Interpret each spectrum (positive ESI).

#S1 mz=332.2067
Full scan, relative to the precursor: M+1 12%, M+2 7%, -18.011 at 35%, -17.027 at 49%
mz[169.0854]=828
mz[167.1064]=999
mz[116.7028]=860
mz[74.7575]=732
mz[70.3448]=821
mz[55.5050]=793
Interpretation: Ion formula C16H30NO6+; adduct and structure open. This scan alone may not settle the call. Some main peaks are unassigned, so the spectrum may be mixed. RT 3.2 min. CE 30.

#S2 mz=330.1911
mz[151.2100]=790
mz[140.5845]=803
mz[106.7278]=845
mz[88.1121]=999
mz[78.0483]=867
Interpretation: Best ion formula, uncertain: C16H28NO6+. This scan alone may not settle the call. Some main peaks are unassigned, so the spectrum may be mixed. The spectrum may be mixed. RT 3.2 min. CE 30.

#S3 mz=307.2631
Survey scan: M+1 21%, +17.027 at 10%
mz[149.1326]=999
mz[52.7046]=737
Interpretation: Ion formula C20H35O2+; adduct and structure open. This scan alone may not settle the call. Estimated probability 0.93. RT 3.1 min. CE 30.
Chance of each structure for C20H34O2 [M+H]+: [4-(4-propylcyclohexyl)cyclohexyl] pent-2-enoate, CCC=CC(=O)OC1CCC(C2CCC(CCC)CC2)CC1 0.15; 16-hydroxy-2,6,10,14-tetramethylhexadeca-2,6,14-trien-4-one, CC(C)=CC(=O)CC(C)=CCCC(C)CCCC(C)=CCO 0.09; 16-hydroxy-2,6,10,14-tetramethylhexadeca-2,6,10-trien-4-one, CC(C)=CC(=O)CC(C)=CCCC(C)=CCCC(C)CCO 0.06; something else 0.70
Peak formulas, by exact mass: m/z 149.1326 C11H17+ loss of C9H18O2

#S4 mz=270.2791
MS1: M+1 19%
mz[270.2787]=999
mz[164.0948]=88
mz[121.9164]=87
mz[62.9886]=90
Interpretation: Best ion formula, uncertain: C17H36NO+. This scan alone may not settle the call. RT 3.2 min. CE 30.

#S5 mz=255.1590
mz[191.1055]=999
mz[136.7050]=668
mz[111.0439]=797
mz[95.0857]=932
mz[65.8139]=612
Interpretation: Ion formula C14H23O4+; adduct and structure open. Estimated probability 0.91. The spectrum may be mixed. RT 3.1 min. CE 30.
Peak formulas, by exact mass: m/z 191.1055 C12H15O2+ loss of C2H8O2; m/z 111.0439 C6H7O2+ loss of C8H16O2; m/z 95.0857 C7H11+ loss of C7H12O4

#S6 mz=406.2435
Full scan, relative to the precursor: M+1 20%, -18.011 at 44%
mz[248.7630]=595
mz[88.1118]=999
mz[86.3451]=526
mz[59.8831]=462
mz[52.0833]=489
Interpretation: Best ion formula, uncertain: C19H36NO8+. This scan alone may not settle the call. Some main peaks are unassigned, so the spectrum may be mixed. RT 3.2 min. CE 30.

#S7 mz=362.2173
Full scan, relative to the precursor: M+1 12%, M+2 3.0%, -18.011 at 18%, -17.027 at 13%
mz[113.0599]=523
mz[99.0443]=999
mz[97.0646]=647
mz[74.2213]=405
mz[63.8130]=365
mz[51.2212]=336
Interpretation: Best ion formula, uncertain: C17H32NO7+. Estimated probability 0.89. RT 3.2 min. CE 30.
Chance of each structure for C17H28O7 [M+NH4]+: [6-oxo-6-(2-prop-2-enoyloxyethoxy)hexyl] 6-hydroxyhexanoate, C=CC(=O)OCCOC(=O)CCCCCOC(=O)CCCCCO 0.29; something else 0.71
Peak formulas, by exact mass: m/z 113.0599 C6H9O2+; m/z 99.0443 C5H7O2+; m/z 97.0646 C6H9O+

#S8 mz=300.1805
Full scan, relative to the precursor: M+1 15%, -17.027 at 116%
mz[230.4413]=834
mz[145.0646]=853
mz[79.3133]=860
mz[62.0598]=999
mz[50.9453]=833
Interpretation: Best ion formula, uncertain: C15H26NO5+. Some main peaks are unassigned, so the spectrum may be mixed. RT 3.2 min. CE 30.

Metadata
Instrument: Thermo Orbitrap ID-X Tribrid
Method: positive mode lipidomics, C18
Run type: pooled QC
This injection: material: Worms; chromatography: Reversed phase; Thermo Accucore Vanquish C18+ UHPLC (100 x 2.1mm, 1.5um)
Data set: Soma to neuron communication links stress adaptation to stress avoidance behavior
